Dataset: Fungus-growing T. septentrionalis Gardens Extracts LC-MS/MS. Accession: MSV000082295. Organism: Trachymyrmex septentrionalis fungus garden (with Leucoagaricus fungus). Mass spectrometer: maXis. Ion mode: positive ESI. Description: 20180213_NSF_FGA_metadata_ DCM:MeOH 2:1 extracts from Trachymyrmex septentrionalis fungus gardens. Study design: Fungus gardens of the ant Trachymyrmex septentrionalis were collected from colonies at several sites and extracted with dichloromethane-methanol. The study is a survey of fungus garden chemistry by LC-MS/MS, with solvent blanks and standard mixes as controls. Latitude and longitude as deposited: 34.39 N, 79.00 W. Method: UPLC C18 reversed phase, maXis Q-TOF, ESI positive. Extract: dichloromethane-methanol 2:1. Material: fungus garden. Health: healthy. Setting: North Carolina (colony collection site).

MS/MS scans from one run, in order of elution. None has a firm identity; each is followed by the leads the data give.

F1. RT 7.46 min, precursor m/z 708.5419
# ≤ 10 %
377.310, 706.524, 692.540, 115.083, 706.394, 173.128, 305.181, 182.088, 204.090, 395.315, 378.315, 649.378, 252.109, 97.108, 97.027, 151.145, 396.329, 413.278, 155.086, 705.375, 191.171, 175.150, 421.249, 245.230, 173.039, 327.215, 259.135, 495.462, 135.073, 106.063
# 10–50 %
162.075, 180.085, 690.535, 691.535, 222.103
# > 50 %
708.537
Likely Bacteriohopanetetrol carbapseudopentose ether, CC(CCC(O)C(O)C(O)COC1C(N)C(O)C(O)C1(O)CO)C1CCC2(C)C1CCC1(C)C2CCC2C3(C)CCCC(C)(C)C3CCC21C or a close isomer (C41H73NO8, [M+H]+). Likely class: Prenol lipids. Estimated probability 0.80.
Peak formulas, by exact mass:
  155.086 = C12H11+
  162.075 = C6H12NO4+
  222.103 = C16H14O+•
  252.109 = C9H18NO7+
  327.215 = C18H31O5+
  377.310 = C27H39N+•
  378.315 = C27H40N+
  395.315 = C24H43O4+
  413.278 = C22H39NO6+•
  690.535 = C41H72NO7+ (loss of H2O)
  691.535 = C41H73NO7+•
  708.537 = precursor
Structure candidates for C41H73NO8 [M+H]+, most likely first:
  Bacteriohopanetetrol carbapseudopentose ether, CC(CCC(O)C(O)C(O)COC1C(N)C(O)C(O)C1(O)CO)C1CCC2(C)C1CCC1(C)C2CCC2C3(C)CCCC(C)(C)C3CCC21C (45%)
  Bacteriohopanetetrol glucosamine, CC(CCC(O)C(O)C(O)COC1OC(CO)C(O)C(O)C1N)C1CCC2(C)C1CCC1(C)C2CCC2C3(C)CCCC(C)(C)C3CCC21C (6%)
  CC(CCC(O)C(O)C(O)COC1OC(CN)C(O)C(O)C1O)C1CCC2(C)C1CCC1(C)C2CCC2C3(C)CCCC(C)(C)C3CCC21C (4%)
  something else (45%)

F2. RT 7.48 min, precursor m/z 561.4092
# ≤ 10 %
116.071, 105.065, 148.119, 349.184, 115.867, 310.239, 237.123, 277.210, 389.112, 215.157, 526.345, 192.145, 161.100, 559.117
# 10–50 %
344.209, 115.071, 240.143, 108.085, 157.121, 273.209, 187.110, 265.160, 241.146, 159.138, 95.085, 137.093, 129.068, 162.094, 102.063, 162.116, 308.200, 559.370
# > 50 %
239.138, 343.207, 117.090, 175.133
Low-mass fragments fit 116.071 C5H10NO2+, 105.065 C3H9N2O2+. No confident formula. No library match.

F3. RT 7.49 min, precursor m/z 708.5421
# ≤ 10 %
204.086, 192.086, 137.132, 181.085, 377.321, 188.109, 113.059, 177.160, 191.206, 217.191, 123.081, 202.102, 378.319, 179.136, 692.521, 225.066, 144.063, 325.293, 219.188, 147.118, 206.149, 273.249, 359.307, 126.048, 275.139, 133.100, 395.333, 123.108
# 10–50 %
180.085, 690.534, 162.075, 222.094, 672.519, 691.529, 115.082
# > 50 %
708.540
Composition C41H74NO8+; not identified further. Likely class: Prenol lipids. Estimated probability 0.99.
Peak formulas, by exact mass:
  113.059 = C6H9O2+
  123.081 = C8H11O+
  137.132 = C10H17+
  147.118 = C11H15+
  162.075 = C6H12NO4+
  181.085 = C10H13O3+
  192.086 = C7H14NO5+
  204.086 = C8H14NO5+
  377.321 = C28H41+
  378.319 = C20H44NO5+
  672.519 = C41H70NO6+ (loss of 2 H2O)
  690.534 = C41H72NO7+ (loss of H2O)
  708.540 = precursor

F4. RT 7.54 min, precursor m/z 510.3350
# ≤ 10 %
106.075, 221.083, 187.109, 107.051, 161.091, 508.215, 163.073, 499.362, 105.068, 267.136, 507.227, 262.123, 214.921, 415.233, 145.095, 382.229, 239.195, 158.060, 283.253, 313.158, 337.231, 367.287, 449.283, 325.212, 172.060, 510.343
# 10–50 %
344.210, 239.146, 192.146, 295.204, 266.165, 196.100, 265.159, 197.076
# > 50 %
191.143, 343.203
Best ion formula, uncertain: C35H44NO2+. This scan alone may not settle the call. Estimated probability 0.74.
Peak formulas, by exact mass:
  107.051 = C7H7O+
  158.060 = C10H8NO+
  191.143 = C13H19O+
  262.123 = C18H16NO+
  265.159 = C19H21O+
  266.165 = C19H22O+•
  267.136 = C18H19O2+
  295.204 = C21H27O+
  313.158 = C23H21O+
  343.203 = C25H27O+
  449.283 = C33H37O+ (loss of C2H7NO)
  510.343 = precursor

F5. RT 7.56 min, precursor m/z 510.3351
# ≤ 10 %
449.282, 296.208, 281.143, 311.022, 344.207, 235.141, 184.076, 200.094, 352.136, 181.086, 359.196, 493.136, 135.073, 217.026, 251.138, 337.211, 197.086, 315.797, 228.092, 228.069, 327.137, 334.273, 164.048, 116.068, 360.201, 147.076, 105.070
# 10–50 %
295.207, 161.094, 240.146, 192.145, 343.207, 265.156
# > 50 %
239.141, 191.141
Ion C35H44NO2+, likely [M+NH4]+ of C35H40O2; structure open. This scan alone may not settle the call. Estimated probability 0.70.
Peak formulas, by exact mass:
  105.070 = C8H9+
  184.076 = C12H10NO+
  239.141 = C17H19O+
  295.207 = C21H27O+
  327.137 = C23H19O2+
  334.273 = C21H36NO2+
  343.207 = C25H27O+
  449.282 = C33H37O+ (loss of C2H7NO)

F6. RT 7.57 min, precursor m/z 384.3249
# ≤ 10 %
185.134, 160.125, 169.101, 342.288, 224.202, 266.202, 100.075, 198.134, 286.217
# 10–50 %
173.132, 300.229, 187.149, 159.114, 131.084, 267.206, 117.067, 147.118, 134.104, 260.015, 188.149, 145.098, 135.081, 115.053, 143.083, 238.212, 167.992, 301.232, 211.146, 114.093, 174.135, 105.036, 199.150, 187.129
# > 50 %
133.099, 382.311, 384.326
Best ion formula, uncertain: C26H42NO+.

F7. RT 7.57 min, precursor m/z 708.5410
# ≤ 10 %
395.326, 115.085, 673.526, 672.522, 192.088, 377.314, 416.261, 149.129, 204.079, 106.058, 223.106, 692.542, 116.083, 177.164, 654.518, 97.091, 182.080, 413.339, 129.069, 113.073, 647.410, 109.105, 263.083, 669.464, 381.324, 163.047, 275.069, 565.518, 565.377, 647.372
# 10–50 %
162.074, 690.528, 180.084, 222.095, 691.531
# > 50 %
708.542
Composition C41H74NO8+; not identified further.

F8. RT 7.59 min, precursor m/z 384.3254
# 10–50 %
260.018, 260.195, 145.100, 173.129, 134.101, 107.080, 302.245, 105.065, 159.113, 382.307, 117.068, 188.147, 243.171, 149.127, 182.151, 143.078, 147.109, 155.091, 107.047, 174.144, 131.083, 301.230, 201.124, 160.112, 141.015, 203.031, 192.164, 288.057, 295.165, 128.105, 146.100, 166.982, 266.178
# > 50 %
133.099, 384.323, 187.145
Low-mass fragments fit 160.112 C11H14N+, 149.127 C6H17N2O2+, 105.065 C3H9N2O2+. No confident formula. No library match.

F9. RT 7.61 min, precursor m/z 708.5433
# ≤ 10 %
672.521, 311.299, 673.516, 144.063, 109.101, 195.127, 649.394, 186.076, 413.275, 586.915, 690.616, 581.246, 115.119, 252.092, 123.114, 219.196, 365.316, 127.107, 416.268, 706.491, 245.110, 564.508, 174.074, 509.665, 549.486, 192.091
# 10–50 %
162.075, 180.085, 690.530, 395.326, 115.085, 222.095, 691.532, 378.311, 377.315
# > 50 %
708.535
Likely Bacteriohopanetetrol carbapseudopentose ether, CC(CCC(O)C(O)C(O)COC1C(N)C(O)C(O)C1(O)CO)C1CCC2(C)C1CCC1(C)C2CCC2C3(C)CCCC(C)(C)C3CCC21C or a close isomer (C41H73NO8, [M+H]+).

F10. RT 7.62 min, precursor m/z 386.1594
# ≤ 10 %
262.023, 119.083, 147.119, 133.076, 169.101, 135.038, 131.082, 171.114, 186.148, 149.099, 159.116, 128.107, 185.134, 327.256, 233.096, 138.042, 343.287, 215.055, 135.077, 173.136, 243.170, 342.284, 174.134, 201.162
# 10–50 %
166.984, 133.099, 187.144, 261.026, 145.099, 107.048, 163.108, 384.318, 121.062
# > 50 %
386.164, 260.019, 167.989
Low-mass fragments fit 169.101 C13H13+, 133.076 C8H9N2+. No confident formula. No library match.

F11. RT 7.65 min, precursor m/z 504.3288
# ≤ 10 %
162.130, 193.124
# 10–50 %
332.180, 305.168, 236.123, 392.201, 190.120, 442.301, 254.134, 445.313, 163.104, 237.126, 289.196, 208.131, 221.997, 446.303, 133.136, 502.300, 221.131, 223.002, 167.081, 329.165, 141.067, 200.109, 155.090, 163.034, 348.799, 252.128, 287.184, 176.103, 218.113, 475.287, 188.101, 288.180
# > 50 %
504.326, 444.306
Composition C27H47NNaO6+; not identified further. This scan alone may not settle the call.

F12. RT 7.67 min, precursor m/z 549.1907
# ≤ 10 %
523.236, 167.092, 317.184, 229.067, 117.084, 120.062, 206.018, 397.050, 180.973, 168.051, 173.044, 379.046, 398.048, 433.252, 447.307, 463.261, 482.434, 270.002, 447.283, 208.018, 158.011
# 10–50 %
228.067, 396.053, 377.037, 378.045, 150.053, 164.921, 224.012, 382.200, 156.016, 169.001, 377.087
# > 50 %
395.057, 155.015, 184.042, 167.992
Ion C27H37N2O4S3+, likely [M+H]+ of C27H36N2O4S3; structure open. Estimated probability 0.75.
Peak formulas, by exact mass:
  168.051 = C5H14NOS2+
  169.001 = C7H7NS2+•
  180.973 = C3H5N2O3S2+
  184.042 = C8H10NO2S+
  377.037 = C18H17O3S3+
  377.087 = C19H21O4S2+
  382.200 = C21H34O2S2+•
  395.057 = C17H19N2O3S3+
  396.053 = C18H20O4S3+•

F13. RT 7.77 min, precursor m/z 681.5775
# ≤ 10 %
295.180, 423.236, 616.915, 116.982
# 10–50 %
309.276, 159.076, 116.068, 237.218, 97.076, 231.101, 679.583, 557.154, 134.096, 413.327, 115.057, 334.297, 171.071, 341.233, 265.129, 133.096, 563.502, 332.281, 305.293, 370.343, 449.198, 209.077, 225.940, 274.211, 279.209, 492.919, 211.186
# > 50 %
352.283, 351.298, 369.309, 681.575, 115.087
Best ion formula, uncertain: C40H77N2O6+. Likely class: Carboxylic acids and derivatives. Estimated probability 0.74.
Peak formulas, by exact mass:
  97.076 = C5H9N2+
  115.087 = C5H11N2O+
  116.982 = C3HO5+
  133.096 = C5H13N2O2+
  134.096 = C9H12N+
  159.076 = C6H11N2O3+
  209.077 = C6H13N2O6+
  231.101 = C14H15O3+
  265.129 = C14H19NO4+•
  295.180 = C19H23N2O+
  332.281 = C18H38NO4+
  334.297 = C18H40NO4+
  341.233 = C19H33O5+
  352.283 = C21H38NO3+
  369.309 = C21H41N2O3+
  413.327 = C24H45O5+
  681.575 = precursor

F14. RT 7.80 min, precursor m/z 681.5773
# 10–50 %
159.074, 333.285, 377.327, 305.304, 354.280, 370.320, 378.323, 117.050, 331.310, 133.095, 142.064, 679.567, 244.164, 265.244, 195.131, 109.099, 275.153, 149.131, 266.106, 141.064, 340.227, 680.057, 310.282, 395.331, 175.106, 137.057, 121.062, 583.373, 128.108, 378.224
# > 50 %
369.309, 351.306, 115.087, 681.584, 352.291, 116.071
Best ion formula, uncertain: C40H77N2O6+. Estimated probability 0.81.
Peak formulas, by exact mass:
  115.087 = C5H11N2O+
  116.071 = C5H10NO2+
  128.108 = C7H14NO+
  142.064 = C10H8N+
  149.131 = C11H17+
  331.310 = C22H39N2+
  340.227 = C22H30NO2+
  351.306 = C26H39+
  354.280 = C24H36NO+
  369.309 = C21H41N2O3+
  377.327 = C21H45O5+
  378.323 = C20H44NO5+
  681.584 = precursor
Structure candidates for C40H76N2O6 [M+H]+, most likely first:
  CCCCCCCCCCCCCC(CC(=O)NC(CCCN)C(=O)O)OC(=O)C(O)CCCCCCCCC1CC1CCCCCC (38%)
  CCCCCCCCCCCCCC(CC(=O)NC(CCCN)C(=O)O)OC(=O)CC(O)CCCCCCCC1CC1CCCCCC (17%)
  something else (45%)

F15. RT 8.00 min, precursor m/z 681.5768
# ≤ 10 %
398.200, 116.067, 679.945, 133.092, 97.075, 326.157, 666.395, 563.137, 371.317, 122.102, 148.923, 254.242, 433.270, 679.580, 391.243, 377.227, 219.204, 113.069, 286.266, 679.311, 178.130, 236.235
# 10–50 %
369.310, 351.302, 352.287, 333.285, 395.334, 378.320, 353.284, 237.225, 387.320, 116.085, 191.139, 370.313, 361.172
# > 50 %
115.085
Ion C40H77N2O6+, likely [M+H]+ of C40H76N2O6; structure open.
